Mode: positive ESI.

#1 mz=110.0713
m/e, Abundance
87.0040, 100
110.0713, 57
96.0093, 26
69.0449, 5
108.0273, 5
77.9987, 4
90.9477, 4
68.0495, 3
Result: Tentative composition C5H8N3+. This scan alone may not settle the call. Some main peaks are unassigned, so the spectrum may be mixed. Observed at 15.2 min.

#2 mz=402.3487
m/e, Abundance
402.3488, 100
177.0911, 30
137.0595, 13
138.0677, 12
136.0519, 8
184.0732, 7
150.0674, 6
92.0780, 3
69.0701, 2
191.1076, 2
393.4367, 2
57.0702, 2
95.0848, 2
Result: By mass alone: 69.0701 C5H9+, 57.0702 C4H9+. No formula scored well. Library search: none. Observed at 15.4 min.

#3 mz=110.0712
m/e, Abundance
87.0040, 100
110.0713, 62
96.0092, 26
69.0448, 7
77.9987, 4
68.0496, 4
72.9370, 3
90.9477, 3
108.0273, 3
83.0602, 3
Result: Tentative composition C5H8N3+. This scan alone may not settle the call. Some main peaks are unassigned, so the spectrum may be mixed. Observed at 15.7 min.

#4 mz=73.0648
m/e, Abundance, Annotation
55.0546, 100, C4H7+ loss of H2O
56.0498, 32, 
73.0647, 27, C4H9O+ (precursor)
53.0389, 6, 
54.5247, 5, 
58.1507, 5, 
54.4430, 4, 
Result: C4H9O+; most likely C4H8O as [M+H]+. No structure assigned. Class: Organooxygen compounds. Observed at 15.6 min.
Candidates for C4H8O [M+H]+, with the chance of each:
  2-methylpropanal, CC(C)C=O, p=29%
  Butanone, CCC(C)=O, p=16%
  Butanal, CCCC=O, p=14%
  not listed, p=41%

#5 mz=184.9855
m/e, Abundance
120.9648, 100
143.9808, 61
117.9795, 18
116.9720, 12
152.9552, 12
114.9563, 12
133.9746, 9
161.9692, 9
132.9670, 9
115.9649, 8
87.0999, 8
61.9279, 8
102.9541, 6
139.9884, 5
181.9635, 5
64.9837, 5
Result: Reads as inorganic or metal-containing ion. Observed at 15.4 min.

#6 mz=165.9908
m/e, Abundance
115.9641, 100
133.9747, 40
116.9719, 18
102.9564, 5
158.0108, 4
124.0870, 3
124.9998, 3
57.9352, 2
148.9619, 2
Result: Reads as inorganic or metal-containing ion. Observed at 15.4 min.

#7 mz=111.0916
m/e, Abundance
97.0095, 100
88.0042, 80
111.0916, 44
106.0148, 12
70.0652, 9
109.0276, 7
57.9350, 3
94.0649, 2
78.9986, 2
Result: Ion formula C6H11N2+; adduct and structure open. This scan alone may not settle the call. Some main peaks are unassigned, so the spectrum may be mixed. Observed at 15.5 min.

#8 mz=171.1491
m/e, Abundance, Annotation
171.1493, 100, C9H19N2O+ (precursor)
89.0709, 53, C3H9N2O+ loss of C6H10
72.0445, 27, C3H6NO+ loss of C6H13N
83.0856, 3, C6H11+ loss of C3H8N2O
99.9279, 2, 
92.0801, 2, 
93.0572, 2, 
61.9635, 2, 
60.9614, 2, 
69.0519, 2, 
71.0910, 2, 
Result: C9H19N2O+; most likely C9H18N2O as [M+H]+. No structure assigned. Observed at 15.7 min.
Candidates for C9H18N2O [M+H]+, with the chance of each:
  3-Cyclohexyl-1,1-dimethylurea, CN(C)C(=O)NC1CCCCC1, p=27%
  not listed, p=73%

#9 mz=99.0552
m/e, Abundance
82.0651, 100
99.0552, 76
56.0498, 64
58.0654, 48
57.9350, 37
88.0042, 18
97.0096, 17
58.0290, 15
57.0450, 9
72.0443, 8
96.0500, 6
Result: C4H7N2O+; most likely C4H6N2O as [M+H]+. No structure assigned. Observed at 15.6 min.

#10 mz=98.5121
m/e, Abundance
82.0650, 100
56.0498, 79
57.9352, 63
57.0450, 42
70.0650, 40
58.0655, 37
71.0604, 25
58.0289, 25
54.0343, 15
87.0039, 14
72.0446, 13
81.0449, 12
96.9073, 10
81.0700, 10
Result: No formula scored well. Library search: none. Observed at 15.2 min.

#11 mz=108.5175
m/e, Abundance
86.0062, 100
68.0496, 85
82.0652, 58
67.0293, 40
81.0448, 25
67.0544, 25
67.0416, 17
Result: No formula scored well. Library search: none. Observed at 15.6 min.

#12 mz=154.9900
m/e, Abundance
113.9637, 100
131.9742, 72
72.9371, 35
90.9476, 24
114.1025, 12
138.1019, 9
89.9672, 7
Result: Reads as inorganic or metal-containing ion. Observed at 15.5 min.

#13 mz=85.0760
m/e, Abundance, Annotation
85.0760, 100, C4H9N2+ (precursor)
68.0496, 29, C4H6N+ loss of NH3
58.0655, 15, C3H8N+ loss of HCN
58.0100, 6, 
78.9269, 6, 
74.9894, 6, 
Result: C4H9N2+; most likely C4H8N2 as [M+H]+. No structure assigned. Observed at 15.3 min.

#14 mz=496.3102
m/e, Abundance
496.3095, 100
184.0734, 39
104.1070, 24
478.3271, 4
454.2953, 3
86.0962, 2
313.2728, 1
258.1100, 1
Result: By mass alone: 104.1070 C5H14NO+, 86.0962 C5H12N+. Possible markers: 104.1070 (choline). No formula scored well. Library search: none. Observed at 15.2 min.

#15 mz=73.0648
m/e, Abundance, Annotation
55.0546, 100, C4H7+ loss of H2O
56.0497, 40, 
73.0648, 28, C4H9O+ (precursor)
51.1145, 5, 
Result: C4H9O+; most likely C4H8O as [M+H]+. No structure assigned. Class: Organooxygen compounds. Observed at 15.3 min.
Candidates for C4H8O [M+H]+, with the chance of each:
  2-methylpropanal, CC(C)C=O, p=29%
  Butanone, CCC(C)=O, p=16%
  Butanal, CCCC=O, p=14%
  not listed, p=41%

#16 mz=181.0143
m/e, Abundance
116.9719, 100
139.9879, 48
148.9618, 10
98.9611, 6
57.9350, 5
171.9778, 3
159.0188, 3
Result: Reads as inorganic or metal-containing ion. Observed at 15.3 min.

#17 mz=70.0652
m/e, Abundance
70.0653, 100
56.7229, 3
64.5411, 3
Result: Tentative composition C4H8N+. This ion alone may not settle the call. Observed at 15.6 min.

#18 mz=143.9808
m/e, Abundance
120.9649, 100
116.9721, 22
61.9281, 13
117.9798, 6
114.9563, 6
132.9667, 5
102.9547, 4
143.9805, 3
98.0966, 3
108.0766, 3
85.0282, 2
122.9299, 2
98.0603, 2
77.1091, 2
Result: Reads as inorganic or metal-containing ion. Observed at 15.2 min.

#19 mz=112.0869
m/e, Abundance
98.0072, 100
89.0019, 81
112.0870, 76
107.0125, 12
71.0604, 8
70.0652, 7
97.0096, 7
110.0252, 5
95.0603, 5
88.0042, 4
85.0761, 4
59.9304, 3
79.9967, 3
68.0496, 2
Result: C5H10N3+; most likely C5H9N3 as [M+H]+. No structure assigned. Some main peaks are unassigned, so the spectrum may be mixed. Observed at 15.5 min.

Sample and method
Sample origin: Homo sapiens
Preparation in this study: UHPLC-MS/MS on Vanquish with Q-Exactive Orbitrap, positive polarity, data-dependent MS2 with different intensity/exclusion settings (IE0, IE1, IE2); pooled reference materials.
Material: breast milk
Method: LC-MS/MS positive, data-dependent MS2 setting IE0
Dataset: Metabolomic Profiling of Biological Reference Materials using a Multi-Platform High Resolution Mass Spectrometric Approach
